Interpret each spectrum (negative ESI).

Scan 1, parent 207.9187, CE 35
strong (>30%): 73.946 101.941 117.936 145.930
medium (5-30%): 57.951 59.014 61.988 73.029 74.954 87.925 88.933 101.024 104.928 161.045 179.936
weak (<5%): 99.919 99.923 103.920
Likely inorganic or metal-containing ion. The spectrum may be mixed. tR 0.1 min.

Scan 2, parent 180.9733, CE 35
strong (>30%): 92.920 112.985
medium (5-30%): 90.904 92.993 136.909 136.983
Likely inorganic or metal-containing ion. The spectrum may be mixed. tR 0.1 min.

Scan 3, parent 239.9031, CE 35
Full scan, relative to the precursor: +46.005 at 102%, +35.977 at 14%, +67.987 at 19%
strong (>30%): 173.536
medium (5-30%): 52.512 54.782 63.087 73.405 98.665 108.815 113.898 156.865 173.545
Likely iron adduct ion: FeC3H4O7S-. This scan alone may not settle the call. tR 0.1 min.

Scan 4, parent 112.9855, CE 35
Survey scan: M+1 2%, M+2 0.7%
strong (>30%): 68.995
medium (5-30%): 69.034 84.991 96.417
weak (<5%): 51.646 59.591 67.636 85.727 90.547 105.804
[M-H]- of C2HF3O2, probably Trifluoroacetic acid, O=C(O)C(F)(F)F. Class: Carboxylic acids and derivatives. tR 0.1 min.
Ranked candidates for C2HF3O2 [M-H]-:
- Trifluoroacetic acid, O=C(O)C(F)(F)F: 81%
- something else: 19%
Peaks:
- 84.991 CF3O- (CO lost)
- 68.995 CF3- (CO2 lost)

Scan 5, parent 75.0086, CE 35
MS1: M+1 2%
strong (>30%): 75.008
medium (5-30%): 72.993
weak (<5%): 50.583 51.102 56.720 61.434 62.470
The ion is C2H3O3-. This scan alone may not settle the call. tR 0.1 min.

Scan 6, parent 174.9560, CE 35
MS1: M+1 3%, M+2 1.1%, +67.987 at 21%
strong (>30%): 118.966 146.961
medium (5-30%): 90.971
Likely calcium adduct ion: CaC3H3O6-. tR 0.1 min.

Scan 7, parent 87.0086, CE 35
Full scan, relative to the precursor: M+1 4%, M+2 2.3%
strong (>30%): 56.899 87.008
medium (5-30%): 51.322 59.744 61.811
Tentative composition C3H3O3-. This ion alone may not settle the call. Some main peaks are unassigned, so the spectrum may be mixed. tR 0.1 min.

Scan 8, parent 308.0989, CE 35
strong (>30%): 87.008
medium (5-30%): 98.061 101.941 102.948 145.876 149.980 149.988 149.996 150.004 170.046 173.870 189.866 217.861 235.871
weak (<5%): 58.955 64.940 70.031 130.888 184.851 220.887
[M-H]- of C11H19NO9; best candidate, uncertain: N-acetylneuraminate, CC(=O)NC1C(O)CC(O)(C(=O)O)OC1C(O)C(O)CO. Class: Organooxygen compounds. The spectrum may be mixed. tR 0.1 min.
Ranked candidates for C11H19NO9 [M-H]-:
- N-acetylneuraminate, CC(=O)NC1C(O)CC(O)(C(=O)O)OC1C(O)C(O)CO: 55%
- Aceneuramic acid, CC(=O)NC(C(O)CC(=O)C(=O)O)C(O)C(O)C(O)CO: 10%
- something else: 35%
Peaks:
- 170.046 C7H8NO4-
- 150.004 C3H4NO6-
- 98.061 C5H8NO-
- 87.008 C3H3O3-

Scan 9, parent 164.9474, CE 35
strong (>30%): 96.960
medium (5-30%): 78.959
Likely inorganic or metal-containing ion. The spectrum may be mixed. tR 0.2 min.

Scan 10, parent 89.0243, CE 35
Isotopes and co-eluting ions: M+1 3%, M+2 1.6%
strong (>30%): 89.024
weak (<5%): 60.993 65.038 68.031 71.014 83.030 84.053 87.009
[M-H]- of C3H6O3, probably Lactic acid, CC(O)C(=O)O. tR 0.2 min.

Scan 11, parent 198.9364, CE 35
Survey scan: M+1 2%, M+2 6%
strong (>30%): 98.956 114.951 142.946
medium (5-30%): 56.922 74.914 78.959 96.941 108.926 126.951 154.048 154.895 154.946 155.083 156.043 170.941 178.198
Likely inorganic or metal-containing ion. tR 0.2 min.

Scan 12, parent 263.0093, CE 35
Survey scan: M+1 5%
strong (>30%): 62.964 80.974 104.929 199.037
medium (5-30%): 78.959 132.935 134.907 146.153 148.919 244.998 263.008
C5H13O8P2-; most likely C5H14O8P2 as [M-H]-. No structure assigned. tR 0.2 min.

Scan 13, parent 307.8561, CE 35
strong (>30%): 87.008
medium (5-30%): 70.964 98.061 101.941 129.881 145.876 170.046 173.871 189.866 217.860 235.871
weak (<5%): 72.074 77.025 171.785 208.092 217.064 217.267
Likely inorganic or metal-containing ion. The spectrum may be mixed. tR 0.2 min.

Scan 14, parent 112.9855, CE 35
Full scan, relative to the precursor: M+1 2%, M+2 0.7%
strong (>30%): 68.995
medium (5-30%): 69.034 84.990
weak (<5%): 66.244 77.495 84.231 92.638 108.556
[M-H]- of C2HF3O2, probably Trifluoroacetic acid, O=C(O)C(F)(F)F. tR 0.2 min.
Ranked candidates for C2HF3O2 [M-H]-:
- Trifluoroacetic acid, O=C(O)C(F)(F)F: 81%
- something else: 19%
Peaks:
- 84.990 CF3O- (CO lost)
- 68.995 CF3- (CO2 lost)

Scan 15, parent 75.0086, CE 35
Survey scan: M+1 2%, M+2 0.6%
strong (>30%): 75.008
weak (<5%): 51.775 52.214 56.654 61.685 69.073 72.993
The ion is C2H3O3-. This scan alone may not settle the call. tR 0.2 min.

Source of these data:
Organism: Homo sapiens
Acquired on: Thermo Fusion Tribrid Orbitrap
Run details: clinical group: ulcerative colitis; treatment: before FMT-AID; material: colon biopsy; factor: Pre-FMT; chromatography: Reversed phase; ACQUITY UPLC CSH C18 (100 x 1 mm, 1.7 um); sample source: Biopsy
Project: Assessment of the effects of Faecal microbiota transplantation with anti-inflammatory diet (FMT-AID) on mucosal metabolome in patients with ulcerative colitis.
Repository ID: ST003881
